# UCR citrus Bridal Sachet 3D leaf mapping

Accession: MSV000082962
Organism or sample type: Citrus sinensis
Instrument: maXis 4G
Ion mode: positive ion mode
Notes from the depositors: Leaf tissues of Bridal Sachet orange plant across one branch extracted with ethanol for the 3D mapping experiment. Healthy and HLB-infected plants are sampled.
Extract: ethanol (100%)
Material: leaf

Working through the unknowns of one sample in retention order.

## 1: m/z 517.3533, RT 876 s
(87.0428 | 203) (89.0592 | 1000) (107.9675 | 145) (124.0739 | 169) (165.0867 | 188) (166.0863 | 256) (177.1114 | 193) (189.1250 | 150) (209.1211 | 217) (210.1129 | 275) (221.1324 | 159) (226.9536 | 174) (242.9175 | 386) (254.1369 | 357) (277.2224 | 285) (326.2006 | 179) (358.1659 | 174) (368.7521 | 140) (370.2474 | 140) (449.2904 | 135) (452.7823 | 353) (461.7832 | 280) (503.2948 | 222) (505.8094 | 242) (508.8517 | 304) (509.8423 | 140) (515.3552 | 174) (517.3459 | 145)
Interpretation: Ion formula probably C28H51O8+. The selected precursor is its M+2 isotope peak.

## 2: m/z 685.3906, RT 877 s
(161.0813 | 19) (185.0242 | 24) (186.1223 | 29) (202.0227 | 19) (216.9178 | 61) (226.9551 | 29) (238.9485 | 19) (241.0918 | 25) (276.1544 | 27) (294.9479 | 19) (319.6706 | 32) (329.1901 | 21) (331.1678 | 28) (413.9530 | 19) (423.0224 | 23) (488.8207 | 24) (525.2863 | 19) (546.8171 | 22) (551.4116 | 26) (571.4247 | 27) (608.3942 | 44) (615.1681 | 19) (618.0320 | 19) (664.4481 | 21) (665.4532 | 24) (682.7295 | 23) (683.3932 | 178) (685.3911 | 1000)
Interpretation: The ion is C34H62KO11+. Another ion of the same compound would help confirm this.

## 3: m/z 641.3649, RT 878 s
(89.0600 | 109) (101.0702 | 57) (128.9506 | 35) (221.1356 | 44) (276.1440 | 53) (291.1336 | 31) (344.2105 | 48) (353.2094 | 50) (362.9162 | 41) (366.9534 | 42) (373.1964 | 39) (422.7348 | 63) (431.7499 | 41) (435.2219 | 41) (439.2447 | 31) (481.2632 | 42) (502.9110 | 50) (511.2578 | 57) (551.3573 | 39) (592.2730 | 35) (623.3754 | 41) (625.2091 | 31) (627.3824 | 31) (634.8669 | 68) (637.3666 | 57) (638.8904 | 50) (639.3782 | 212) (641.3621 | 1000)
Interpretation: Ion formula probably C32H58KO10+. Another ion of the same compound would help confirm this.

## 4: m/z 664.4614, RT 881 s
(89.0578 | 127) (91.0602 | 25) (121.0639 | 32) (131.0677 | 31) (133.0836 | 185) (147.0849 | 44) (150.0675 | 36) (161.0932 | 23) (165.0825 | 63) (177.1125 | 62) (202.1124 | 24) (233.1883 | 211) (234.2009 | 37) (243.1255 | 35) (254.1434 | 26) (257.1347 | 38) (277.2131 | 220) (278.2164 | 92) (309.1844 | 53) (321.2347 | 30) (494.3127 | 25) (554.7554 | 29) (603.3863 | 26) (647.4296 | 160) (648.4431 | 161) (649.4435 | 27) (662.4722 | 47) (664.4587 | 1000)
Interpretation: Ion formula probably C34H66NO11+. (p = 0.58).
Peak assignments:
- 89.0578 = C4H9O2+
- 121.0639 = C8H9O+
- 277.2131 = C18H29O2+
- 309.1844 = C21H25O2+
- 647.4296 = C34H63O11+ (NH3 lost)
- 664.4587 = precursor
Structure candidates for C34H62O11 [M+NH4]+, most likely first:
- CC(C)(C)c1ccc(OCCOCCOCCOCCOCCOCCOCCOCCOCCOCCO)c(C(C)(C)C)c1: 10%
- CCCCCCCCc1ccc(OCCOCCOCCOCCOCCOCCOCCOCCOCCOCCO)cc1: 7%
- Oxtoxynol-10, CC(C)(C)CC(C)(C)c1ccc(OCCOCCOCCOCCOCCOCCOCCOCCOCCOCCO)cc1: 6%
- not listed: 77%

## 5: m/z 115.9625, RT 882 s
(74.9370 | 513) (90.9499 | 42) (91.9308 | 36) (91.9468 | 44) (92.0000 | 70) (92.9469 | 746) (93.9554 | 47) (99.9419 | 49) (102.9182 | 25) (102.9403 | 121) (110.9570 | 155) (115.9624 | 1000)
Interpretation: Reads as inorganic or metal-containing ion. (p = 0.80)

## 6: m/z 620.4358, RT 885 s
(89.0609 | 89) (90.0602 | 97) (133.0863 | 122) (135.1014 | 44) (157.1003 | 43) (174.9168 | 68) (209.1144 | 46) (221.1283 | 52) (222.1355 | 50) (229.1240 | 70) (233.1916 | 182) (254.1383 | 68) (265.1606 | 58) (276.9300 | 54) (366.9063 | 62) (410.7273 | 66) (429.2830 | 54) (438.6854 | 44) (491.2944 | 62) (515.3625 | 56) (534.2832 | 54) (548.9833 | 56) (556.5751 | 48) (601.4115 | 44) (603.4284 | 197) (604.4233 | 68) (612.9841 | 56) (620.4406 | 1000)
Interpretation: Ion formula probably C32H62NO10+. This scan alone may not settle the call.

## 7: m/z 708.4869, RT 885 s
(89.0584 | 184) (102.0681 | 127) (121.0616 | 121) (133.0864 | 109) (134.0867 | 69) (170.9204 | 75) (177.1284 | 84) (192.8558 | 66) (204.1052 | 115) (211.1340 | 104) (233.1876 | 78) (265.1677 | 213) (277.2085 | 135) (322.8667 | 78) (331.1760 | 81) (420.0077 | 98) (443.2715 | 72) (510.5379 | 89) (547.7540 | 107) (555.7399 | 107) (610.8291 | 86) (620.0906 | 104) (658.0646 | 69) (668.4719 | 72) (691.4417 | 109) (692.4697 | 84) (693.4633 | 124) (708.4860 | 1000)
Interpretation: Ion formula probably C36H70NO12+. This scan alone may not settle the call.

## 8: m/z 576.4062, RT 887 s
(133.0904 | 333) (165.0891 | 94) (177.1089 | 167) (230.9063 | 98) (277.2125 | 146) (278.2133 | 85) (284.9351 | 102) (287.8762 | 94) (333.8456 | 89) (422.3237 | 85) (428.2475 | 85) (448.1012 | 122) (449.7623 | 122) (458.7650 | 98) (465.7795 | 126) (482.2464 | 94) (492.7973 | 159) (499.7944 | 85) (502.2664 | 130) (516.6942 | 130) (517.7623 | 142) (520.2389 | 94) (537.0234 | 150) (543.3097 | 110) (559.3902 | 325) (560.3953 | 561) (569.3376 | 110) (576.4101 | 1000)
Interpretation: Ion formula probably C30H58NO9+. This scan alone may not settle the call. Some main peaks are unassigned, so the spectrum may be mixed.

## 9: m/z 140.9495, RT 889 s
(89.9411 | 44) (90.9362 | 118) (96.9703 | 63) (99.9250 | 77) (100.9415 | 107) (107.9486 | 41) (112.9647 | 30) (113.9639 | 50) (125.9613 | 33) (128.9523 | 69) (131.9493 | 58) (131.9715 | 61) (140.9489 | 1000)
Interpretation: Reads as inorganic or metal-containing ion. This scan alone may not settle the call. (p = 0.68)

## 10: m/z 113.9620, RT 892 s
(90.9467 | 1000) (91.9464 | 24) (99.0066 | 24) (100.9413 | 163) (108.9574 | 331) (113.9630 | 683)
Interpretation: Reads as inorganic or metal-containing ion. This scan alone may not settle the call. (p = 0.65)

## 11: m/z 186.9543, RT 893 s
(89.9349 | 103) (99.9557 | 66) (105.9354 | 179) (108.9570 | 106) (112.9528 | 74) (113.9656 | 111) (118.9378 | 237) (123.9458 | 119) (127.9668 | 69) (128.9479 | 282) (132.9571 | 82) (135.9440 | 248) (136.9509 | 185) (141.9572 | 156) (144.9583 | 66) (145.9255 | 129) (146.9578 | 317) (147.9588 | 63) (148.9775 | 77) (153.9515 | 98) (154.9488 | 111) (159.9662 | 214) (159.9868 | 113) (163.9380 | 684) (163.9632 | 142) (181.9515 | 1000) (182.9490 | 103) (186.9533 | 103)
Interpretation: Reads as inorganic or metal-containing ion. (p = 0.80)

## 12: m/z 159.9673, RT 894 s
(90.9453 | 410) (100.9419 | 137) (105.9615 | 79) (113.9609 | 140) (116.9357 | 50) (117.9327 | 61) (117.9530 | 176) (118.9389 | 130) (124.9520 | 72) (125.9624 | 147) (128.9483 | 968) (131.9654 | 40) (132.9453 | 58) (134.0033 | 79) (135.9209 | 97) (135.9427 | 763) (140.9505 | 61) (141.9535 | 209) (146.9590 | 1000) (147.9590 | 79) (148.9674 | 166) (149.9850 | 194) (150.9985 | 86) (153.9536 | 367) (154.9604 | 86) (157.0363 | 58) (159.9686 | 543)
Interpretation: Reads as inorganic or metal-containing ion. (p = 0.80)

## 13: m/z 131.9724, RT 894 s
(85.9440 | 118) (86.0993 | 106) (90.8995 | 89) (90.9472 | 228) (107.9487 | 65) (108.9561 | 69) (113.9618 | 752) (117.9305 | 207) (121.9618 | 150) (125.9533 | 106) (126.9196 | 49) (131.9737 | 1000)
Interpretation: Reads as inorganic or metal-containing ion. (p = 0.80)

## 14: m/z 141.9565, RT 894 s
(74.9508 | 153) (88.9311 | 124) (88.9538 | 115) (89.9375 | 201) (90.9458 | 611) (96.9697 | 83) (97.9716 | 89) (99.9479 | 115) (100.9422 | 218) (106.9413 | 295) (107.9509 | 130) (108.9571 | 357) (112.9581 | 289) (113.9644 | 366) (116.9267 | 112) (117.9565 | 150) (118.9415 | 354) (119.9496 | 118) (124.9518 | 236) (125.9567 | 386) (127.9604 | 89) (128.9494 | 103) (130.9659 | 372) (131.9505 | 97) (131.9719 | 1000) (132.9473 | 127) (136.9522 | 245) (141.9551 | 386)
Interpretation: Reads as inorganic or metal-containing ion. This scan alone may not settle the call. (p = 0.78)
